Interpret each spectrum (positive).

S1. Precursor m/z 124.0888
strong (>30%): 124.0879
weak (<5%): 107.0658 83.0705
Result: Ion formula C6H10N3+; adduct and structure open. A better scan would help confirm this. Retention 551 s.

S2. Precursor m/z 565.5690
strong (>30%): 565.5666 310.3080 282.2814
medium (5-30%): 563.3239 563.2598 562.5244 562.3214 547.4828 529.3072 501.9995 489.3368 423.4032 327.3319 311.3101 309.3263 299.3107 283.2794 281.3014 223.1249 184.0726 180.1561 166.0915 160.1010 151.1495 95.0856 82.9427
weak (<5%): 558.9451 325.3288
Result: Ion formula C36H73N2O2+; adduct and structure open. A better scan would help confirm this. Retention 552 s.

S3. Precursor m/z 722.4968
strong (>30%): 664.4529 [C41H63NO4P+ loss of C3H6O] 663.4536 [C42H64O4P+ loss of C2H5NO] 551.3349 [C34H48O4P+] 495.2628 [C30H40O4P+] 439.2007 [C26H32O4P+]
medium (5-30%): 685.4387 666.4482 665.4596 608.3995 607.3840 552.3314 [C33H47NO4P+] 497.2853 [C30H42O4P+] 496.2688 440.2074 384.1404 383.1396 [C22H24O4P+] 327.0765 [C18H16O4P+]
weak (<5%): 719.5015
Result: Tentative composition C44H69NO5P+. Confidence 0.58. Retention 578 s.

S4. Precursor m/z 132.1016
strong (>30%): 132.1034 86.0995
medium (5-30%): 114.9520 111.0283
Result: Tentative composition C6H14NO2+. Retention 581 s.

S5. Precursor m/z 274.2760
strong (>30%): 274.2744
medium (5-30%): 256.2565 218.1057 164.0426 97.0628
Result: Tentative composition C16H36NO2+. Retention 592 s.

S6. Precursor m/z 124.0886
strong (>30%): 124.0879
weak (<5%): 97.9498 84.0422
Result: Tentative composition C6H10N3+. A better scan would help confirm this. Retention 592 s.

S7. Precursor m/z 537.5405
strong (>30%): 537.5349 [precursor] 282.2814 [C18H36NO+]
medium (5-30%): 535.3805 532.4760 519.5289 [C34H67N2O+ loss of H2O] 508.4275 468.9888 301.3116 [C19H41O2+] 283.2863 256.2546 171.1032 101.0595 [C5H9O2+]
Result: Tentatively N-[2-(hexadecanoylamino)ethyl]hexadecanamide, CCCCCCCCCCCCCCCC(=O)NCCNC(=O)CCCCCCCCCCCCCCC or a related isomer (C34H68N2O2, [M+H]+). Class: Fatty Acyls. A better scan would help confirm this. Confidence 0.59. Retention 593 s.
Possible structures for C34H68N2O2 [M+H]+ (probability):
59% N-[2-(hexadecanoylamino)ethyl]hexadecanamide, CCCCCCCCCCCCCCCC(=O)NCCNC(=O)CCCCCCCCCCCCCCC
41% none of these

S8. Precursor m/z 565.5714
strong (>30%): 344.9852 310.3132 [C20H40NO+] 282.2781 [C18H36NO+]
medium (5-30%): 563.4632 563.3491 562.3370 559.8087 521.9531 333.2320 327.3388 [C20H43N2O+] 311.3272 309.3274 [C20H41N2+] 303.6916 283.2796 280.2592
weak (<5%): 416.8005
Result: Likely N-[2-(hexadecanoylamino)ethyl]octadecanamide, CCCCCCCCCCCCCCCCCC(=O)NCCNC(=O)CCCCCCCCCCCCCCC or a close isomer (C36H72N2O2, [M+H]+). Class: Fatty Acyls. A better scan would help confirm this. Confidence 0.74. Retention 593 s.
Possible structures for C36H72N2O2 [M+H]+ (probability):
74% N-[2-(hexadecanoylamino)ethyl]octadecanamide, CCCCCCCCCCCCCCCCCC(=O)NCCNC(=O)CCCCCCCCCCCCCCC
26% none of these

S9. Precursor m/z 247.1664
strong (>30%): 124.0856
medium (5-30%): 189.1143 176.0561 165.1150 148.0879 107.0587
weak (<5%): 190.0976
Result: Tentative composition C12H19N6+. A better scan would help confirm this. Retention 597 s.

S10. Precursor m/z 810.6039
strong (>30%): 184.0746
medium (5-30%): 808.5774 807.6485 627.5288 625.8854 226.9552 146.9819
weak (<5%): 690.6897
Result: Likely the lipid PC 38:4 (C46H84NO8P, [M+H]+). Confidence 0.75. Retention 597 s.

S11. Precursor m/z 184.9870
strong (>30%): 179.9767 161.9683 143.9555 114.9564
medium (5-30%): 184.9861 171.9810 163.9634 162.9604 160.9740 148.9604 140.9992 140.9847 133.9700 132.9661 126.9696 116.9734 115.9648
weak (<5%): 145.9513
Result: Reads as inorganic or metal-containing ion. Confidence 0.80. Retention 599 s.

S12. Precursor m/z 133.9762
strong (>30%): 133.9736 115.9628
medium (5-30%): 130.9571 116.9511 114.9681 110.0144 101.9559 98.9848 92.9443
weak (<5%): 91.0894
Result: Reads as inorganic or metal-containing ion. A better scan would help confirm this. Confidence 0.75. Retention 600 s.

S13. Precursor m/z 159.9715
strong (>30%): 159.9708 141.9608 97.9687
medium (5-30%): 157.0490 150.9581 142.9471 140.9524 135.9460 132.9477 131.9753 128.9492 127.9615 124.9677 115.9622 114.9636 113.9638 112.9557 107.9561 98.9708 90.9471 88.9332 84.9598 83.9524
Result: Reads as inorganic or metal-containing ion. A better scan would help confirm this. Confidence 0.78. Retention 601 s.

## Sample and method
Organism: Homo sapiens
MS platform: maXis
Study design: Cultures of human cells and their media were analysed by LC-MS on a maXis instrument.
Preparation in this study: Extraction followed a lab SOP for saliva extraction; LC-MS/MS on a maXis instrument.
Material: cell culture
Method: maXis
Project: Human cell cultures
Keywords: cell cultures, media
